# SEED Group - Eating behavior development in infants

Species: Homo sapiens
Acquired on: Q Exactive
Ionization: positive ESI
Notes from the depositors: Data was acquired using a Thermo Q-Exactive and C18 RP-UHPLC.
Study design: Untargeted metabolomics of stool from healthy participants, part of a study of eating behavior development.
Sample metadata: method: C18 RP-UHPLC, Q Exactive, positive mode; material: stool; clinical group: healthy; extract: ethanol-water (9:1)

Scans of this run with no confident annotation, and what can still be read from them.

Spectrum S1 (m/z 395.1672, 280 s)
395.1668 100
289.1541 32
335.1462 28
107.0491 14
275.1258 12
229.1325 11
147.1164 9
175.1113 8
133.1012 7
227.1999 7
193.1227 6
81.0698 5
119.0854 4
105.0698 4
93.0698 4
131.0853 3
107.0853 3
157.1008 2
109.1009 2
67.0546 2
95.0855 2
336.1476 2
Losses from the precursor: C2H4O2 to 335.1462. C18H28NaO8+; most likely C18H28O8 as [M+Na]+. No structure assigned. This scan alone may not settle the call. Confidence 0.90.

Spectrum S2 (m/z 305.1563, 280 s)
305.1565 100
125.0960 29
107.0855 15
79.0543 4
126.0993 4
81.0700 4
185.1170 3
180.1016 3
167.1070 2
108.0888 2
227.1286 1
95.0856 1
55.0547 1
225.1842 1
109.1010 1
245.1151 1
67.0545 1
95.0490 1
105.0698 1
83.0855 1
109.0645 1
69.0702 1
[M+Na]+ of C12H26O7, probably Hexaethylene glycol, OCCOCCOCCOCCOCCOCCO. This ion alone may not settle the call. Confidence 0.84.

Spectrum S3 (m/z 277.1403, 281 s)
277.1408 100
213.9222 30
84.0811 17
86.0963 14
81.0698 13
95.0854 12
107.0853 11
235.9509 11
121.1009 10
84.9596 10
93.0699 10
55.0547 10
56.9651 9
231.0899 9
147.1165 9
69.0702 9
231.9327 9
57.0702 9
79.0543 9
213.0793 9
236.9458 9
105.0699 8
Low-mass fragments fit 107.0853 C8H11+, 95.0854 C7H11+, 86.0963 C5H12N+, 84.0811 C5H10N+, 81.0698 C6H9+. No formula scored well. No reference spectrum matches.

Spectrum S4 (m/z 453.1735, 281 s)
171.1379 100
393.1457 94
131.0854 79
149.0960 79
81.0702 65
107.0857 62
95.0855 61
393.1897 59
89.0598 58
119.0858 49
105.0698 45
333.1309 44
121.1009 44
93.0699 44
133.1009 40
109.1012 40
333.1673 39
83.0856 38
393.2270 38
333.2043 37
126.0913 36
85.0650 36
Low-mass fragments fit 171.1379 C10H19O2+, 149.0960 C10H13O+, 131.0854 C10H11+, 107.0857 C8H11+, 81.0702 C6H9+. No formula scored well. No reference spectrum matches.

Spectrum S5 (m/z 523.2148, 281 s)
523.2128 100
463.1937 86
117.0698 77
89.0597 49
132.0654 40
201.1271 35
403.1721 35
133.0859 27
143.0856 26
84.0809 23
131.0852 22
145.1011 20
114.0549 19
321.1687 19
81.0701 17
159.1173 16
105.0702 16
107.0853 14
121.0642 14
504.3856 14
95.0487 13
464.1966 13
Losses from the precursor: C2H4O2 to 463.1937. Low-mass fragments fit 143.0856 C11H11+, 132.0654 C5H10NO3+, 117.0698 C9H9+, 89.0597 C4H9O2+, 84.0809 C5H10N+. No formula scored well. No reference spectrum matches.

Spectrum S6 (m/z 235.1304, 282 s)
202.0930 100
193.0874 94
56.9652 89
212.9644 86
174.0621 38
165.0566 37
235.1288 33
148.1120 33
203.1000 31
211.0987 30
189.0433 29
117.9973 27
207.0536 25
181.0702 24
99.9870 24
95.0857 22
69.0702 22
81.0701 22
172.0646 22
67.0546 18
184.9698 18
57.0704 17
Tentative composition C12H20NaO3+. This scan alone may not settle the call. Some main peaks are unassigned, so the spectrum may be mixed.

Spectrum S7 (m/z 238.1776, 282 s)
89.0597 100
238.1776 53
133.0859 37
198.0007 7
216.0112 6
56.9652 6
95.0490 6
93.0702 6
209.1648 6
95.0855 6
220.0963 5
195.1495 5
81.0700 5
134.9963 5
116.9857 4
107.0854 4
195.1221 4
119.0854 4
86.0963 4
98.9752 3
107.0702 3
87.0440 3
C12H25NNaO2+; most likely C12H25NO2 as [M+Na]+. No structure assigned. This ion alone may not settle the call. Confidence 0.83.

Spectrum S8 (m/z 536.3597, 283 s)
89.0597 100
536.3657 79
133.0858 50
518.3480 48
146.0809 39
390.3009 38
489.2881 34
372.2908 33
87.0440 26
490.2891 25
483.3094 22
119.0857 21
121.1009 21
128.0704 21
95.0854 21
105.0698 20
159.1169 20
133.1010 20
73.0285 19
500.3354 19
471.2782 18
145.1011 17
Losses from the precursor: C6H10O4 to 390.3009. Low-mass fragments fit 146.0809 C6H12NO3+, 121.1009 C9H13+, 119.0857 C9H11+, 89.0597 C4H9O2+, 87.0440 C4H7O2+. No formula scored well. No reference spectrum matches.

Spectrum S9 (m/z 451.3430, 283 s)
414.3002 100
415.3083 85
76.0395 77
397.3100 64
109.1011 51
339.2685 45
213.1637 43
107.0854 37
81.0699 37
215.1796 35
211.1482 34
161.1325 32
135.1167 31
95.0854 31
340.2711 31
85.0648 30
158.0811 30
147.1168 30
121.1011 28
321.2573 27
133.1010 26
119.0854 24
Tentative composition C27H47O5+. This scan alone may not settle the call. Confidence 0.79.

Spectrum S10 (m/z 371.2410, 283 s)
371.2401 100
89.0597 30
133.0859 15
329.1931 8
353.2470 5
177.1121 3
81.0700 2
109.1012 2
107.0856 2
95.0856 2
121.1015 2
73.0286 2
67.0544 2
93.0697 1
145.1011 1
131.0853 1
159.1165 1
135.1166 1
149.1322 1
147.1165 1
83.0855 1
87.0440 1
Losses from the precursor: C3H6 to 329.1931. Low-mass fragments fit 109.1012 C8H13+, 107.0856 C8H11+, 95.0856 C7H11+, 89.0597 C4H9O2+, 81.0700 C6H9+. Ranked ion formulas (unconfirmed): C20H35O6+ (score 0.18, explains 86%). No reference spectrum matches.

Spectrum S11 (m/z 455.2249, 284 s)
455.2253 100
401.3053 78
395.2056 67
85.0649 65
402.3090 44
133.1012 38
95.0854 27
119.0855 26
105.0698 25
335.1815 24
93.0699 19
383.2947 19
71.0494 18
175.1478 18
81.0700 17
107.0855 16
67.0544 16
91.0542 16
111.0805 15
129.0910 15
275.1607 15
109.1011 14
Losses from the precursor: C6H12O6 to 275.1607. Main product ions: 395.2056 C21H31O7+, 85.0649 C5H9O+. C21H36NaO9+; most likely C21H36O9 as [M+Na]+. No structure assigned. Confidence 0.77.

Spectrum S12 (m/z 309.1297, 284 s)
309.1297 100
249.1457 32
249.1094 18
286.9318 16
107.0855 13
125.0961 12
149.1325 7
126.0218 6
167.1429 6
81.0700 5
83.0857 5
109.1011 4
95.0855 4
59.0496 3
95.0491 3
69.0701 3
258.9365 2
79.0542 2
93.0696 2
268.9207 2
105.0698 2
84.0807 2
Losses from the precursor: C2H4O2 to 249.1094. Tentative composition C14H22NaO6+. This scan alone may not settle the call. Confidence 0.70.

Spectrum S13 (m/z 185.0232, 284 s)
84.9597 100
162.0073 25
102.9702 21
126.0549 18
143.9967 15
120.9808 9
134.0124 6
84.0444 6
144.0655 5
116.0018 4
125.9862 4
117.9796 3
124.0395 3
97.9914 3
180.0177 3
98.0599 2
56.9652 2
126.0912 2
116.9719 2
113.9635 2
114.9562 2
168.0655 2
Reads as calcium adduct ion (CaC5H9N2O3+). Confidence 0.68.

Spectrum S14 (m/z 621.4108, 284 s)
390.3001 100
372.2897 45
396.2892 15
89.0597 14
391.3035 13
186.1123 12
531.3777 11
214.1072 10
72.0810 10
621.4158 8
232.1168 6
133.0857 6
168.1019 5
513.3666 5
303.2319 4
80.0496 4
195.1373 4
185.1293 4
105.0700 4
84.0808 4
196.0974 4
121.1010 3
Low-mass fragments fit 89.0597 C4H9O2+, 72.0810 C4H10N+. No formula scored well. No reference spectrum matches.

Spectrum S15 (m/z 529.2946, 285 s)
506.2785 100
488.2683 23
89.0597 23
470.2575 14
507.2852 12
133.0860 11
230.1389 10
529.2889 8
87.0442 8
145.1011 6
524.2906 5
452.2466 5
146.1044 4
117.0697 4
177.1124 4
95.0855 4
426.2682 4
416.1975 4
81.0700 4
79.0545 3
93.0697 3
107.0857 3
Low-mass fragments fit 145.1011 C11H13+, 89.0597 C4H9O2+, 87.0442 C4H7O2+. No formula scored well. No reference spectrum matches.

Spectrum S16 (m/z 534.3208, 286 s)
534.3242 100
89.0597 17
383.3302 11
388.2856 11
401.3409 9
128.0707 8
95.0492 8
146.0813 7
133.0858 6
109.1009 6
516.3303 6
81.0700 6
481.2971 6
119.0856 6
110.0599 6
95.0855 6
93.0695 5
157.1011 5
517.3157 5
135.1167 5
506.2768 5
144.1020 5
Tentative composition C33H44NO5+. This ion alone may not settle the call. Confidence 0.72.

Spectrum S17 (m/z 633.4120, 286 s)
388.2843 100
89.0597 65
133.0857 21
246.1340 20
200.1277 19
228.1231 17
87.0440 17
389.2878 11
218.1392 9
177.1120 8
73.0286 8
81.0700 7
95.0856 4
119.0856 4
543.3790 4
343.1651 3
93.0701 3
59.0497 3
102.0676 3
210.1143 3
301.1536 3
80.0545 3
Low-mass fragments fit 89.0597 C4H9O2+, 87.0440 C4H7O2+, 81.0700 C6H9+, 73.0286 C3H5O2+. No formula scored well. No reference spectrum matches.

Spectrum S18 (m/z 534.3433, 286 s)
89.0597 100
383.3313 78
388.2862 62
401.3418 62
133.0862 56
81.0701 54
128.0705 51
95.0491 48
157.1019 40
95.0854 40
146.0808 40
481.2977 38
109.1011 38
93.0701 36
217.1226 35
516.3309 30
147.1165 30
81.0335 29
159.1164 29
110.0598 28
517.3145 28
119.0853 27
Losses from the precursor: C6H10O4 to 388.2862. Tentative composition C30H48NO7+. This scan alone may not settle the call. Confidence 0.88.

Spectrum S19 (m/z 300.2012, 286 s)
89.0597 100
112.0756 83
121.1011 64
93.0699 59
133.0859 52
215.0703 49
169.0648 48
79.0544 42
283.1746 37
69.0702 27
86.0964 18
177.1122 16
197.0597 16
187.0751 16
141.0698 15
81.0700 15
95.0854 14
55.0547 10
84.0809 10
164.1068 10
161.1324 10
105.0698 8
Losses from the precursor: NH3 to 283.1746. Tentative composition C12H30NO7+. This scan alone may not settle the call. Confidence 0.84.

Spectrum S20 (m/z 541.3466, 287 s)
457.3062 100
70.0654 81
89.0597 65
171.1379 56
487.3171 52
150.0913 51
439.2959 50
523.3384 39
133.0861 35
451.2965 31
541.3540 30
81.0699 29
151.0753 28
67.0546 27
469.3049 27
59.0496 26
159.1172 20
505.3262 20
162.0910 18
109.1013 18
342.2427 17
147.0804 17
Losses from the precursor: 2 H2O to 505.3262. Fragments: 487.3171 C28H43N2O5+, 457.3062 C27H41N2O4+, 439.2959 C27H39N2O3+, 171.1379 C10H19O2+, 150.0913 C9H12NO+, 70.0654 C4H8N+. Tentative composition C28H49N2O8+. Confidence 0.59.

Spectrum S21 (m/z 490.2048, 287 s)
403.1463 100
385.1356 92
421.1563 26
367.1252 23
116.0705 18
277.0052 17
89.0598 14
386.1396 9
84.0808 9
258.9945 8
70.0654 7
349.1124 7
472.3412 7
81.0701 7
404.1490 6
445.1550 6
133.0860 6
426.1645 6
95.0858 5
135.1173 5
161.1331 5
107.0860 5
Low-mass fragments fit 116.0705 C5H10NO2+, 89.0598 C4H9O2+, 84.0808 C5H10N+, 81.0701 C6H9+, 70.0654 C4H8N+. Ranked ion formulas (unconfirmed): C18H37NO12P+ (score 0.10, explains 81%). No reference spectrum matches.

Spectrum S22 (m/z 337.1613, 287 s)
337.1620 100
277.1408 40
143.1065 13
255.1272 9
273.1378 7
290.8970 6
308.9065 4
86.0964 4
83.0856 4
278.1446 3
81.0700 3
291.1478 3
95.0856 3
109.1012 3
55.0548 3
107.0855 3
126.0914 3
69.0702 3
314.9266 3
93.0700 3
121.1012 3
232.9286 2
Losses from the precursor: C2H4O2 to 277.1408. Fragments: 277.1408 C14H22NaO4+, 143.1065 C8H15O2+, 109.1012 C8H13+, 95.0856 C7H11+, 83.0856 C6H11+, 81.0700 C6H9+. C16H26NaO6+; most likely C16H26O6 as [M+Na]+. No structure assigned. Confidence 0.89.
